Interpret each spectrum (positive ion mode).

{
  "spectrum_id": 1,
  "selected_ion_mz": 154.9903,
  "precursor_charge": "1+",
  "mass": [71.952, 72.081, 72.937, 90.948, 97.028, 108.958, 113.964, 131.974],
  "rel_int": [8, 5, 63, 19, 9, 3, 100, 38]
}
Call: Likely inorganic or metal-containing ion. Estimated probability 0.80. Retention 3.3 min.

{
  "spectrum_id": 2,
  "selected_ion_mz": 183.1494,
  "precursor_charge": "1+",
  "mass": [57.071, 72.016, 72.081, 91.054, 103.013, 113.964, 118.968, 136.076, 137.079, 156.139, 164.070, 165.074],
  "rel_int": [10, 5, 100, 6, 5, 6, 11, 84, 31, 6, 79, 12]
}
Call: The ion is C10H19N2O+. Much of the strong signal is not assigned to this ion. Retention 3.3 min.

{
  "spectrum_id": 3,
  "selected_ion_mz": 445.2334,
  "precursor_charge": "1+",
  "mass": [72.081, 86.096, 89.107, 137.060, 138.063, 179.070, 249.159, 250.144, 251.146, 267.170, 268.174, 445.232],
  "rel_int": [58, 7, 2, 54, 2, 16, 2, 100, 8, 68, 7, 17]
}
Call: Tentatively JBIR-94, COc1cc(CCC(=O)NCCCCNC(=O)CCc2ccc(O)c(OC)c2)ccc1O (C24H32N2O6, [M+H]+). Likely class: Phenols. Estimated probability 0.70. Retention 3.4 min.
Peaks: 445.232 = C24H33N2O6+ (precursor); 267.170 = C14H23N2O3+; 250.144 = C14H20NO3+; 179.070 = C10H11O3+; 137.060 = C8H9O2+; 86.096 = C5H12N+; 72.081 = C4H10N+
Chance of each structure for C24H32N2O6 [M+H]+: JBIR-94, COc1cc(CCC(=O)NCCCCNC(=O)CCc2ccc(O)c(OC)c2)ccc1O: 0.70; something else: 0.30

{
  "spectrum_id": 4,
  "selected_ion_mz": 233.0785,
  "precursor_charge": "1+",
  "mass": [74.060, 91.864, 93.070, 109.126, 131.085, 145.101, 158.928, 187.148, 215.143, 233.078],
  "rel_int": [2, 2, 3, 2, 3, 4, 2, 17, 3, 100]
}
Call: Best ion formula, uncertain: C11H14NaO4+. The call may need more than this one scan. Retention 3.4 min.

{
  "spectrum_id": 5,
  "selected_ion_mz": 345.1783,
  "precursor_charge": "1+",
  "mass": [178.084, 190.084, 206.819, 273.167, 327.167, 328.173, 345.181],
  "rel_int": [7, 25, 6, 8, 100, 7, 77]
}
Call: Precursor loses H2O to 327.167. Formula candidates: C17H26N2NaO4+ (score 0.28, explains 69%). Retention 3.4 min.

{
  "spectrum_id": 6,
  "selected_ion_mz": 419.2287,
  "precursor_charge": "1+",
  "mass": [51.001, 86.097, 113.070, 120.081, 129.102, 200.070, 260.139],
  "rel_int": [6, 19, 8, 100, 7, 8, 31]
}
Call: C21H31N4O5+; most likely C21H30N4O5 as [M+H]+. No structure assigned. Another ion of the same compound would help confirm this. Estimated probability 0.71. Retention 3.4 min.
Peaks: 260.139 = C14H18N3O2+; 200.070 = C12H10NO2+; 129.102 = C6H13N2O+; 120.081 = C8H10N+; 113.070 = C5H9N2O+; 86.097 = C5H12N+

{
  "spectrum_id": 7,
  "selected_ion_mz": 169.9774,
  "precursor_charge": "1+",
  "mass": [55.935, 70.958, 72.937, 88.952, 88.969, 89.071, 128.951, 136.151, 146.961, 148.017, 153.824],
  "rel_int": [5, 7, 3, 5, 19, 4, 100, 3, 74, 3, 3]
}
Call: Likely inorganic or metal-containing ion. Estimated probability 0.80. Retention 3.5 min.

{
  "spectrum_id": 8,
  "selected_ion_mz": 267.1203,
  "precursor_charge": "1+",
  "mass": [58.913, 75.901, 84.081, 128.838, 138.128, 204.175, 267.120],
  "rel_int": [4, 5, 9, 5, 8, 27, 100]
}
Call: Low-mass fragments fit 84.081 C5H10N+. Retention 3.5 min.

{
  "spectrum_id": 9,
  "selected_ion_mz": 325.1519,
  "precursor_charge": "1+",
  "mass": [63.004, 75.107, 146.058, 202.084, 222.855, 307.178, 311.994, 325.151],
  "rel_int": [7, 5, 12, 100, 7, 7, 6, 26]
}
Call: C17H22N2NaO3+; most likely C17H22N2O3 as [M+Na]+. No structure assigned. Estimated probability 0.86. Retention 3.5 min.
Peaks: 325.151 = C17H22N2NaO3+ (precursor); 202.084 = C10H13NNaO2+; 146.058 = C7H9NNaO+
Chance of each structure for C17H22N2O3 [M+Na]+: trichostatin A, CC(C=CC(=O)NO)=CC(C)C(=O)c1ccc(N(C)C)cc1: 0.10; something else: 0.90

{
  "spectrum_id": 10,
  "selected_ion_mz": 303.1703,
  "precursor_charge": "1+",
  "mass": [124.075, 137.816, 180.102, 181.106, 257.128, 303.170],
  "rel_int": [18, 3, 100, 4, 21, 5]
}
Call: The ion is C17H23N2O3+. A better scan would help confirm this. Estimated probability 0.97. Retention 3.5 min.
Peaks: 303.170 = C17H23N2O3+ (precursor); 257.128 = C15H17N2O2+ (C2H6O lost); 180.102 = C10H14NO2+; 124.075 = C7H10NO+

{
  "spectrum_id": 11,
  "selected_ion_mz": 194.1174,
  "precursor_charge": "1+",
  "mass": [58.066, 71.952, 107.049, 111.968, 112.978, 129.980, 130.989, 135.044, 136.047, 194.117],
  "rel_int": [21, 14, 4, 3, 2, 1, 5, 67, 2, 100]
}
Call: C11H16NO2+; most likely C11H16NO2 as [M]+. No structure assigned. Estimated probability 0.81. Retention 3.6 min.
Peaks: 194.117 = C11H16NO2+ (precursor); 135.044 = C8H7O2+ (C3H9N lost); 107.049 = C7H7O+ (C4H9NO lost); 58.066 = C3H8N+
Chance of each structure for C11H16NO2 [M]+: (4-carboxyphenyl)methyl-trimethylazanium, C[N+](C)(C)Cc1ccc(C(=O)O)cc1: 0.48; (3-carboxyphenyl)methyl-trimethylazanium, C[N+](C)(C)Cc1cccc(C(=O)O)c1: 0.03; something else: 0.49

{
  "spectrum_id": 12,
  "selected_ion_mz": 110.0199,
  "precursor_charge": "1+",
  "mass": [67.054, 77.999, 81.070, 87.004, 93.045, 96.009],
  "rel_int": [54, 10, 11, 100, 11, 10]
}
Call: Reads as magnesium adduct ion (MgC2H4N3O+). A better scan would help confirm this. Estimated probability 0.90. Retention 3.6 min.

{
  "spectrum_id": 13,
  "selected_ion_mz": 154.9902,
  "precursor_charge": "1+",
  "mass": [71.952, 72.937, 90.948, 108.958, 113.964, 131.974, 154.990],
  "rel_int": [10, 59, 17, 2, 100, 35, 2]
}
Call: Likely inorganic or metal-containing ion. Estimated probability 0.80. Retention 3.7 min.

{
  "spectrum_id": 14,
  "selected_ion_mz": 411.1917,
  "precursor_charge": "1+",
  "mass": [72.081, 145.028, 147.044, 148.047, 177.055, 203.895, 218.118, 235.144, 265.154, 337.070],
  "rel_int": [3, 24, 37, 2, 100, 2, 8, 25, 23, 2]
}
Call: Likely COc1cc(C=CC(=O)NCCCCNC(=O)C=Cc2ccc(O)cc2)ccc1O (C23H26N2O5, [M+H]+). Likely class: Cinnamic acids and derivatives. Estimated probability 0.72. Retention 3.7 min.
Peaks: 235.144 = C13H19N2O2+ (piece *NCCCCNC(=O)C=Cc1ccc(O)cc1); 218.118 = C13H16NO2+ (piece *CCCCNC(=O)C=Cc1ccc(O)cc1); 177.055 = C10H9O3+ feruloyl acylium; 147.044 = C9H7O2+ coumaroyl acylium; 145.028 = C9H5O2+
Chance of each structure for C23H26N2O5 [M+H]+: COc1cc(C=CC(=O)NCCCCNC(=O)C=Cc2ccc(O)cc2)ccc1O: 0.72; Coumaroyl feruloylputrescine, COc1cc(C=CC(=O)N(CCCCN)C(=O)C=Cc2ccc(O)cc2)ccc1O: 0.04; something else: 0.24

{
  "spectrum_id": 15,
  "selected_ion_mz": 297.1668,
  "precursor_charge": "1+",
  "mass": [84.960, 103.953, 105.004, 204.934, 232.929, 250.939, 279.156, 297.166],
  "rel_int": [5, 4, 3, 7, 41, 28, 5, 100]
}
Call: Likely inorganic or metal-containing ion. Estimated probability 0.80. Retention 3.7 min.

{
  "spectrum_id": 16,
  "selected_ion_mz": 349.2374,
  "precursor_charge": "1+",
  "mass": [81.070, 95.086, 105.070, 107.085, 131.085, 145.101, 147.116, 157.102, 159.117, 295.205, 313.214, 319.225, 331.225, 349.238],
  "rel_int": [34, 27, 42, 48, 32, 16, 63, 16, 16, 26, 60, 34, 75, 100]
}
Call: The ion is C21H33O4+. Estimated probability 1.00. Retention 3.8 min.
Peaks: 349.238 = C21H33O4+ (precursor); 295.205 = C21H27O+ (3 H2O lost); 159.117 = C12H15+; 157.102 = C12H13+; 147.116 = C11H15+; 145.101 = C11H13+; 131.085 = C10H11+; 107.085 = C8H11+; 105.070 = C8H9+; 95.086 = C7H11+; 81.070 = C6H9+

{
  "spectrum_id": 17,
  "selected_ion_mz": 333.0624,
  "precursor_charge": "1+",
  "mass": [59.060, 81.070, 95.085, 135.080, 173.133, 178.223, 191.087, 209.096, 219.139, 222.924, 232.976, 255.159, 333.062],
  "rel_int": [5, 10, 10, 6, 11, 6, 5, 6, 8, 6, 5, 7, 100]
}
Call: The ion is C12H14N4NaO4S+. Another ion of the same compound would help confirm this. Retention 3.8 min.

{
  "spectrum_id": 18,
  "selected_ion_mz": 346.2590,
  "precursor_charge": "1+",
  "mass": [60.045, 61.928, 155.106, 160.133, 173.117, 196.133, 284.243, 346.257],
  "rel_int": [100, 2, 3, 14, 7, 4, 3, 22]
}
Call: Best ion formula, uncertain: C18H36NO5+. A better scan would help confirm this. Estimated probability 0.84. Retention 3.8 min.
Peaks: 346.257 = C18H36NO5+ (precursor); 173.117 = C9H17O3+; 160.133 = C8H18NO2+; 60.045 = C2H6NO+

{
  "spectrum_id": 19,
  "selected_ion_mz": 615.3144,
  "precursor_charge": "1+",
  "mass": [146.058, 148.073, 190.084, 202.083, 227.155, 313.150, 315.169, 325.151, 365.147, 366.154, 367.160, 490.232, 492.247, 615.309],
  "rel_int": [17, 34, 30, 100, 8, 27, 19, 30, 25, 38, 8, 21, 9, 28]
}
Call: Tentatively Urobilinogen, CCC1=C(C)C(Cc2[nH]c(Cc3[nH]c(CC4NC(=O)C(C)=C4CC)c(C)c3CCC(=O)O)c(CCC(=O)O)c2C)NC1=O (C33H44N4O6, [M+Na]+). Likely class: Tetrapyrroles and derivatives. Estimated probability 0.63. Retention 3.9 min.
Peaks: 615.309 = C33H44N4NaO6+ (precursor); 492.247 = C26H35N3NaO5+; 367.160 = C16H23N4O6+; 366.154 = C16H22N4O6+•; 325.151 = C14H21N4O5+; 315.169 = C16H24N2NaO3+; 313.150 = C13H21N4O5+; 227.155 = C15H19N2+; 202.083 = C10H13NNaO2+; 190.084 = C9H13NNaO2+; 148.073 = C7H11NNaO+; 146.058 = C7H9NNaO+
Chance of each structure for C33H44N4O6 [M+Na]+: Urobilinogen, CCC1=C(C)C(Cc2[nH]c(Cc3[nH]c(CC4NC(=O)C(C)=C4CC)c(C)c3CCC(=O)O)c(CCC(=O)O)c2C)NC1=O: 0.63; CCC1=C(C)C(Cc2[nH]c(Cc3[nH]c(CC4NC(=O)C(CC)=C4C)c(C)c3CCC(=O)O)c(CCC(=O)O)c2C)NC1=O: 0.04; something else: 0.33

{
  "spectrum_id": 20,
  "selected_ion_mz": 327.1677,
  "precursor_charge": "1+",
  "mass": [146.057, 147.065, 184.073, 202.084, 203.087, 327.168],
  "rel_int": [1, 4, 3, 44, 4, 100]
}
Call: Best ion formula, uncertain: C17H24N2NaO3+. Estimated probability 0.69. Retention 3.9 min.
Peaks: 327.168 = C17H24N2NaO3+ (precursor); 202.084 = C10H13NNaO2+; 184.073 = C10H11NNaO+

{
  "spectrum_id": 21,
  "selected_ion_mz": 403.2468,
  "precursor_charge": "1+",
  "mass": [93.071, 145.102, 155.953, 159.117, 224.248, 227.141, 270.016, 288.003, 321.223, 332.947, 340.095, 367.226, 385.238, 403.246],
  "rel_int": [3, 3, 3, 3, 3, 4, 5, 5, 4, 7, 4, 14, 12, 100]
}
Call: Best ion formula, uncertain: C24H35O5+. Retention 4.0 min.

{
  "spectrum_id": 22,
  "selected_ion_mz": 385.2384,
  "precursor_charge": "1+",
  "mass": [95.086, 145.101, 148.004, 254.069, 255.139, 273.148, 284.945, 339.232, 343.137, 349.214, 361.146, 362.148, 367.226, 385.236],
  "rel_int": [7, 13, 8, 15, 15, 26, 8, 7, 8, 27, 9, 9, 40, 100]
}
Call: Best ion formula, uncertain: C24H33O4+. A better scan would help confirm this. Retention 4.0 min.

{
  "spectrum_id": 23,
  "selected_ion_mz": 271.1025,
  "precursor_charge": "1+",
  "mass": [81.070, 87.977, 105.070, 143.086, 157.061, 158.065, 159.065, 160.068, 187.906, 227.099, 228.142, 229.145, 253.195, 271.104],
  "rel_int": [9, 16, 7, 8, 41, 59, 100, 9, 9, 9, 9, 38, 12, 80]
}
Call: Low-mass fragments fit 157.061 C6H9N2O3+. Retention 4.0 min.

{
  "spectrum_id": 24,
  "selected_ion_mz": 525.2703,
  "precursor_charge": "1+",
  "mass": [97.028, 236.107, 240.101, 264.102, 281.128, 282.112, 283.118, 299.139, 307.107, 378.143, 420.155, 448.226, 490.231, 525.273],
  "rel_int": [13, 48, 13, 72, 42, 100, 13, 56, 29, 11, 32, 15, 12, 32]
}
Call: Low-mass fragments fit 97.028 C5H5O2+. Retention 4.0 min.

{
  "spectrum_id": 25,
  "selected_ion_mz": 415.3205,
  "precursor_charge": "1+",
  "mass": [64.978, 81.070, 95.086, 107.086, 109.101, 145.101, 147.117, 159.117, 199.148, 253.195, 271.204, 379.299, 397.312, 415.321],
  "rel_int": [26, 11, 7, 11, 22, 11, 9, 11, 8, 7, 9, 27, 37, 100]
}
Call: Precursor loses 2 H2O to 379.299. Low-mass fragments fit 159.117 C12H15+, 147.117 C11H15+, 145.101 C11H13+, 109.101 C8H13+, 107.086 C8H11+, 95.086 C7H11+, 81.070 C6H9+. Retention 4.0 min.

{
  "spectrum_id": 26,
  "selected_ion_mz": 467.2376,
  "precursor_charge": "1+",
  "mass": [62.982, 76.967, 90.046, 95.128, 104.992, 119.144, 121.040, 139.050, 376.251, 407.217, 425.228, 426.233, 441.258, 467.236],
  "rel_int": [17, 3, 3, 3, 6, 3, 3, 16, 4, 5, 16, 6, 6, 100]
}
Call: Precursor loses C2H2O to 425.228, C2H4O2 to 407.217. Low-mass fragments fit 139.050 C6H7N2O2+. Retention 4.0 min.

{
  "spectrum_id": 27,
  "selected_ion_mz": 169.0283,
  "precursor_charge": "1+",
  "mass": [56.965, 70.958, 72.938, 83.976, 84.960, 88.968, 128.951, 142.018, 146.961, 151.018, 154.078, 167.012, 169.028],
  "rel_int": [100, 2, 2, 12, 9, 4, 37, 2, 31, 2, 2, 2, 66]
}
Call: Likely inorganic or metal-containing ion. Estimated probability 0.80. Retention 4.0 min.

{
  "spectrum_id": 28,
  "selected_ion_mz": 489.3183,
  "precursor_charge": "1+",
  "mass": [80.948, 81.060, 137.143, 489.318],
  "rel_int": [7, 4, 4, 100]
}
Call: Best ion formula, uncertain: C27H46NaO6+. A better scan would help confirm this. Retention 4.1 min.

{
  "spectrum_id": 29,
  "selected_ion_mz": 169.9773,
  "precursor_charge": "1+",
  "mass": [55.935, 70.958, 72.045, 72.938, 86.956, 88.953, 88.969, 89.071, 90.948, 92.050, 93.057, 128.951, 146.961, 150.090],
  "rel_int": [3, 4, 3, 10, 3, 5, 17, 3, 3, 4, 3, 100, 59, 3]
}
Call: Likely inorganic or metal-containing ion. Estimated probability 0.80. Retention 4.1 min.

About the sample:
Species: Rattus
Mass spectrometer: Q Exactive
Preparation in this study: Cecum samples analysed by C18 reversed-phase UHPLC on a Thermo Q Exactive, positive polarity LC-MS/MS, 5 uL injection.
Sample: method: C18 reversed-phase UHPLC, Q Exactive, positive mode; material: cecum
Title: SEED - Rat Cecum
Keywords: SEED, CMI, rat, cecum
MassIVE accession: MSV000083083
